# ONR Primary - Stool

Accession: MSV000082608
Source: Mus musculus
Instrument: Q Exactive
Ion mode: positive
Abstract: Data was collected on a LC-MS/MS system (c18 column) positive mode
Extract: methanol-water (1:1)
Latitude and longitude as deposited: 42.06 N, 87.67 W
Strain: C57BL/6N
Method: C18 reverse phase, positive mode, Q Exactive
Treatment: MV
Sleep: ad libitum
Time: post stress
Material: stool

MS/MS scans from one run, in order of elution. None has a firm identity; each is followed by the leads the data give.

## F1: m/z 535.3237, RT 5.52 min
60-100%: 535.324 [C28H48NaO8+ (precursor)]
5-25%: 69.070 [C5H9+] / 81.070 [C6H9+] / 95.085 [C7H11+] / 105.070 [C8H9+] / 109.101 [C8H13+] / 140.068 / 261.145 [C14H22NaO3+] / 279.157 [C14H24NaO4+] / 297.165
0-5%: 85.065 [C5H9O+] / 107.086 [C8H11+] / 390.002
Call: Ion formula probably C28H48NaO8+. A better scan would help confirm this.

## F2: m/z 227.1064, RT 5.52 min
60-100%: 227.106 [C15H15O2+ (precursor)]
25-60%: 91.054 [C7H7+] / 117.070 [C9H9+] / 149.060 [C9H9O2+]
5-25%: 97.028 [C5H5O2+] / 103.054 [C8H7+] / 105.070 [C8H9+] / 121.065 [C8H9O+] / 123.044 [C7H7O2+] / 129.070 [C10H9+] / 131.085 [C10H11+] / 135.044 [C8H7O2+] / 141.070 [C11H9+] / 143.086 [C11H11+] / 157.101 [C12H13+] / 167.085 [C13H11+] / 171.117 [C13H15+] / 194.072 [C14H10O+•] / 195.080 [C14H11O+] / 209.096 [C15H13O+] / 212.083 [C14H12O2+•]
0-5%: 115.054 [C9H7+]
Call: [M+H]+ of C15H14O2; best candidate, uncertain: Pinosylvin methyl ether, COc1cc(O)cc(C=Cc2ccccc2)c1.
Candidates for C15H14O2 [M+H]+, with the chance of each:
Pinosylvin methyl ether, COc1cc(O)cc(C=Cc2ccccc2)c1 (0.64)
C=C1C(OC)=CC(=O)C1C=Cc1ccccc1 (0.04)
5-methoxy-2-[(E)-2-phenylethenyl]phenol, COc1ccc(C=Cc2ccccc2)c(O)c1 (0.03)
other (0.29)

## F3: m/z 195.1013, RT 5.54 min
60-100%: 95.049 [C6H7O+] / 113.964 / 167.070 [C9H11O3+]
25-60%: 131.974 / 135.044 [C8H7O2+]
5-25%: 58.066 / 71.952 / 72.937 / 81.070 [C6H9+] / 90.947 / 93.070 [C7H9+] / 112.978 / 121.028 [C7H5O2+] / 123.080 [C8H11O+] / 135.117 / 136.047 / 149.059 [C9H9O2+]
0-5%: 67.055 [C5H7+] / 79.054 [C6H7+] / 95.085 [C7H11+] / 112.967 / 130.989
Call: C11H15O3+; most likely C11H14O3 as [M+H]+. No structure assigned. Likely class: Benzene and substituted derivatives.
Candidates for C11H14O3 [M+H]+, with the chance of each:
Ethyl 4-ethoxybenzoate, CCOC(=O)c1ccc(OCC)cc1 (0.44)
other (0.56)

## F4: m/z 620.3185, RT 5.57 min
60-100%: 230.042 [C5H13NO7P+]
5-25%: 413.264 [C19H42O7P+] / 620.320 [C29H51NO11P+ (precursor)]
0-5%: 116.882 / 184.026 / 300.325 / 398.358 / 504.212
Call: Ion formula probably C29H51NO11P+. Another ion of the same compound would help confirm this.

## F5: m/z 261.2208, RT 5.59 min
60-100%: 215.179 [C16H23+] / 229.051 / 261.221 [C18H29O+ (precursor)]
25-60%: 81.070 [C6H9+] / 93.070 [C7H9+] / 95.086 [C7H11+] / 107.086 [C8H11+] / 121.101 [C9H13+] / 135.117 [C10H15+] / 145.101 [C11H13+] / 173.133 [C13H17+] / 243.210 [C18H27+]
5-25%: 67.055 [C5H7+] / 79.054 [C6H7+] / 109.101 [C8H13+] / 119.086 [C9H11+] / 131.085 [C10H11+] / 133.101 [C10H13+] / 147.117 [C11H15+] / 159.117 [C12H15+] / 161.133 [C12H17+] / 187.148 [C14H19+]
Call: Ion formula C18H29O+; adduct and structure open.

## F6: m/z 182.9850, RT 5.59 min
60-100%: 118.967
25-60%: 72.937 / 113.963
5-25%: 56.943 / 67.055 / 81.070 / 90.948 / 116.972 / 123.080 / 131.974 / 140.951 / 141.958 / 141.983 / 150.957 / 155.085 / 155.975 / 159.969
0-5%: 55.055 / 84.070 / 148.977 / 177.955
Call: Likely inorganic or metal-containing ion.

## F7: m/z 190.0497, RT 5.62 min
60-100%: 162.055 [C9H8NO2+]
5-25%: 95.085 / 105.070 / 119.086 / 133.101 / 147.080 / 147.117 / 161.132
0-5%: 81.070 / 91.054 / 93.070 / 107.086 / 149.023 / 163.058 / 174.104
Call: [M+H]+ of C10H7NO3; best candidate, uncertain: Kynurenic acid, O=C(O)c1cc(=O)c2ccccc2[nH]1.
Candidates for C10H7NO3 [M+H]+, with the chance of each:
Kynurenic acid, O=C(O)c1cc(=O)c2ccccc2[nH]1 (0.56)
other (0.44)

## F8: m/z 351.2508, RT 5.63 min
60-100%: 351.252 [C21H35O4+ (precursor)]
5-25%: 81.070 [C6H9+]
0-5%: 67.055 [C5H7+] / 71.086 [C5H11+] / 93.070 [C7H9+] / 95.085 [C7H11+] / 105.070 [C8H9+] / 107.086 [C8H11+] / 109.102 [C8H13+] / 111.928 / 119.086 [C9H11+] / 121.101 [C9H13+] / 135.117 [C10H15+] / 139.005 / 145.101 [C11H13+] / 147.116 [C11H15+] / 149.133 [C11H17+] / 159.117 [C12H15+] / 161.131 / 168.844 / 333.207
Call: Ion formula probably C21H35O4+. The call may need more than this one scan.
Candidates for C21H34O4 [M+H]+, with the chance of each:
Tetrahydrocorticosterone, CC12CC(O)C3C(CCC4CC(O)CCC43C)C1CCC2C(=O)CO (0.23)
3alpha,11beta,17alpha-Trihydroxy-5beta-pregnan-20-one, CC(=O)C1(O)CCC2C3CCC4CC(O)CCC4(C)C3C(O)CC21C (0.04)
Tetrahydrodeoxycortisol, CC12CCC(O)CC1CCC1C2CCC2(C)C1CCC2(O)C(=O)CO (0.03)
other (0.70)

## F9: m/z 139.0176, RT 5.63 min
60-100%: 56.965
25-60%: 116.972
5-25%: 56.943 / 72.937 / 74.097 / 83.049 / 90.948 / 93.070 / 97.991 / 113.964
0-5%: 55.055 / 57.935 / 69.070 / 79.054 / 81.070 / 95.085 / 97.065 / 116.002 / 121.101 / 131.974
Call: Likely inorganic or metal-containing ion.

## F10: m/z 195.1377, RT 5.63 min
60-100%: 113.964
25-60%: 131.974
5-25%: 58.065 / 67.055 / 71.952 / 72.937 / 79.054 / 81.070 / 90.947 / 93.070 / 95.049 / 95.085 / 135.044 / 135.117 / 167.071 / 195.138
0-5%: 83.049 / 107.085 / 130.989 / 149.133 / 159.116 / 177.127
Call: C12H19O2+; most likely C12H18O2 as [M+H]+. No structure assigned. Some main peaks are unassigned, so the spectrum may be mixed.

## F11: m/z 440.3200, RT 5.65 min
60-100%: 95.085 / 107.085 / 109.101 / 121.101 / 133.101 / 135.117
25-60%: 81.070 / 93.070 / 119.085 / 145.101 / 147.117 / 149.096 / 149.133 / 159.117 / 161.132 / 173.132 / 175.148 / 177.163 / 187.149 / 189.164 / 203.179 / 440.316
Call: By mass alone: 173.132 C13H17+, 161.132 C12H17+, 159.117 C12H15+, 149.133 C11H17+, 149.096 C10H13O+, 147.117 C11H15+, 145.101 C11H13+, 135.117 C10H15+, 133.101 C10H13+, 121.101 C9H13+, 119.085 C9H11+, 109.101 C8H13+, 107.085 C8H11+, 95.085 C7H11+, 93.070 C7H9+, 81.070 C6H9+. Tentative formulas, best first: C21H46NO8+ (score 0.30, explains 100%); C25H46NO3S+ (score 0.26, explains 100%). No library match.

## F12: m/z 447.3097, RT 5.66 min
60-100%: 269.190 [C19H25O+]
25-60%: 251.179
5-25%: 67.025 / 81.070 [C6H9+] / 85.065 [C5H9O+] / 93.070 [C7H9+] / 95.085 [C7H11+] / 107.086 [C8H11+] / 109.101 [C8H13+] / 119.085 [C9H11+] / 131.085 [C10H11+] / 133.101 [C10H13+] / 135.117 [C10H15+] / 140.180 / 145.101 [C11H13+] / 157.101 [C12H13+] / 184.857 / 185.137 / 270.195 / 306.279 / 311.101 / 410.330
Call: Ion formula probably C27H43O5+.

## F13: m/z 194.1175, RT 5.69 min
60-100%: 135.044 [C8H7O2+] / 194.117 [C11H16NO2+ (precursor)]
5-25%: 58.066 [C3H8N+] / 67.054 [C5H7+] / 71.952 / 93.070 [C7H9+] / 95.085 [C7H11+] / 111.968 / 129.978 / 130.989 / 133.101 [C10H13+] / 135.117 [C10H15+] / 148.977
0-5%: 79.054 / 81.070 [C6H9+] / 95.049 / 107.049 / 107.085 / 112.978 / 130.966 / 167.071 / 175.148
Call: C11H16NO2+; most likely C11H16NO2 as [M]+. No structure assigned.
Candidates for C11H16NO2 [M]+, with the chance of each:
(4-carboxyphenyl)methyl-trimethylazanium, C[N+](C)(C)Cc1ccc(C(=O)O)cc1 (0.48)
(3-carboxyphenyl)methyl-trimethylazanium, C[N+](C)(C)Cc1cccc(C(=O)O)c1 (0.03)
other (0.49)

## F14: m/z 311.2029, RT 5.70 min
60-100%: 311.203 [C18H31O2S+ (precursor)]
25-60%: 67.055 [C5H7+] / 69.070 [C5H9+] / 79.054 [C6H7+] / 81.070 [C6H9+] / 83.086 [C6H11+] / 93.070 [C7H9+] / 95.086 [C7H11+] / 97.101 [C7H13+] / 107.085 [C8H11+] / 109.101 [C8H13+] / 111.080 [C7H11O+] / 125.096 [C8H13O+] / 293.193 [C18H29OS+]
5-25%: 55.055 [C4H7+] / 99.026 [C5H7S+] / 119.086 [C9H11+] / 121.101 [C9H13+] / 135.117 [C10H15+] / 155.089 [C9H15S+] / 174.104 / 237.130 [C14H21OS+]
Call: Ion formula probably C18H31O2S+.

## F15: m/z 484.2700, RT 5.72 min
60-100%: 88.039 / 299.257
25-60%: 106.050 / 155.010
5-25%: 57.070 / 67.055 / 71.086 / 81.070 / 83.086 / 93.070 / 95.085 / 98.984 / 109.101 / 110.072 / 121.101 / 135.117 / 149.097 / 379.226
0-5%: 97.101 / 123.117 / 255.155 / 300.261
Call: By mass alone: 135.117 C10H15+, 121.101 C9H13+, 109.101 C8H13+, 106.050 C3H8NO3+, 95.085 C7H11+, 93.070 C7H9+, 88.039 C3H6NO2+, 83.086 C6H11+, 81.070 C6H9+, 71.086 C5H11+, 67.055 C5H7+, 57.070 C4H9+. No formula scored well. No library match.

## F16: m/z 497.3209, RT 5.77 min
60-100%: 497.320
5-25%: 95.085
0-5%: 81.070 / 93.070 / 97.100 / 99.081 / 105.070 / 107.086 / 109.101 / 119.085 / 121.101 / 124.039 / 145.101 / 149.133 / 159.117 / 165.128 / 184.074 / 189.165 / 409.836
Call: By mass alone: 159.117 C12H15+, 145.101 C11H13+, 124.039 C6H6NO2+, 121.101 C9H13+, 119.085 C9H11+, 109.101 C8H13+, 107.086 C8H11+, 105.070 C8H9+, 99.081 C6H11O+, 95.085 C7H11+, 93.070 C7H9+, 81.070 C6H9+. No formula scored well. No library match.

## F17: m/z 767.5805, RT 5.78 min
60-100%: 357.279 [C24H37O2+]
5-25%: 81.070 [C6H9+] / 95.086 [C7H11+] / 107.086 [C8H11+] / 121.101 [C9H13+] / 135.117 [C10H15+] / 147.117 [C11H15+] / 149.133 [C11H17+] / 161.133 [C12H17+] / 175.148 [C13H19+] / 189.163 [C14H21+] / 195.138 [C12H19O2+] / 215.180 [C16H23+] / 221.154 [C14H21O2+] / 247.170 [C16H23O2+] / 275.200 [C18H27O2+] / 321.258 [C24H33+] / 339.267 [C24H35O+] / 358.283
0-5%: 163.148 / 203.180 / 229.196
Call: Tentatively CC(CCC(=O)OC1CCC2(C)C(CCC3C2CC(O)C2(C)C(C(C)CCC(=O)O)CCC32)C1)C1CCC2C3CCC4CC(O)CCC4(C)C3CC(O)C12C or a related isomer (C48H78O7, [M+H]+). Likely class: Steroids and steroid derivatives.

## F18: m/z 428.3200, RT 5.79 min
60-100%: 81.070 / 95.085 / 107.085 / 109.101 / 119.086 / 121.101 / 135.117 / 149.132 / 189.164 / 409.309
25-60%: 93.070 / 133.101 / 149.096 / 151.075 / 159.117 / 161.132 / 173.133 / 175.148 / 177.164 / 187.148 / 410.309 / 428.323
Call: Mass differences fit H2O to 410.309. Tentative formulas, best first: C24H46NO3S+ (score 0.81, explains 94%). If right, neutral C24H45NO3S, [M+H]+. Assuming C24H46NO3S+: main product ions: 410.309 C24H44NO2S+, 189.164 C14H21+, 187.148 C14H19+, 177.164 C13H21+, 175.148 C13H19+, 173.133 C13H17+, 161.132 C12H17+, 159.117 C12H15+, 151.075 C9H11O2+, 149.132 C11H17+, 149.096 C10H13O+, 135.117 C10H15+, 133.101 C10H13+, 121.101 C9H13+, 119.086 C9H11+, 109.101 C8H13+, 107.085 C8H11+, 95.085 C7H11+, 93.070 C7H9+, 81.070 C6H9+. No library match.

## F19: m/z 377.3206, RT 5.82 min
60-100%: 377.320 [C28H41+ (precursor)]
25-60%: 81.070 [C6H9+] / 95.085 [C7H11+] / 109.101 [C8H13+] / 145.101 [C11H13+] / 149.132 [C11H17+] / 171.116 [C13H15+] / 173.133 [C13H17+] / 185.132 [C14H17+] / 199.148 [C15H19+]
5-25%: 67.054 [C5H7+] / 83.086 [C6H11+] / 93.070 [C7H9+] / 107.085 [C8H11+] / 119.086 [C9H11+] / 121.101 [C9H13+] / 131.085 [C10H11+] / 157.101 [C12H13+] / 159.117 [C12H15+] / 187.148 [C14H19+] / 213.164 [C16H21+] / 253.194 [C19H25+]
Call: Ion formula probably C28H41+.

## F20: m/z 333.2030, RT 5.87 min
60-100%: 333.203 [C18H30NaO4+ (precursor)]
5-25%: 81.070 [C6H9+] / 95.085 [C7H11+] / 119.085 [C9H11+] / 123.117 [C9H15+] / 288.268 / 315.195
0-5%: 55.055 [C4H7+] / 67.055 [C5H7+] / 93.070 [C7H9+] / 105.070 [C8H9+] / 121.100 [C9H13+] / 127.160 / 175.149 [C13H19+] / 200.195 / 289.272 / 315.338
Call: C18H30NaO4+; most likely C18H30O4 as [M+Na]+. No structure assigned. A better scan would help confirm this.

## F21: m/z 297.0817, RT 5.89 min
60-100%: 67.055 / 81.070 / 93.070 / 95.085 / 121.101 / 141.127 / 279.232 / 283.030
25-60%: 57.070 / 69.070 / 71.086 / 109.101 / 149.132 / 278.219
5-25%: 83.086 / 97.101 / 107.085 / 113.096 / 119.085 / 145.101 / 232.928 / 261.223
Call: By mass alone: 95.085 C7H11+, 93.070 C7H9+, 83.086 C6H11+, 81.070 C6H9+, 71.086 C5H11+, 69.070 C5H9+, 67.055 C5H7+, 57.070 C4H9+. No formula scored well. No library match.

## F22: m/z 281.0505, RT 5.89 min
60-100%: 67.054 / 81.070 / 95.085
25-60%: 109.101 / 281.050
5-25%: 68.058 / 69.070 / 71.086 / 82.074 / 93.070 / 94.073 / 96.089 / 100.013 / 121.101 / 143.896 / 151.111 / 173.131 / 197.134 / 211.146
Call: Likely siloxane background ion. A better scan would help confirm this.
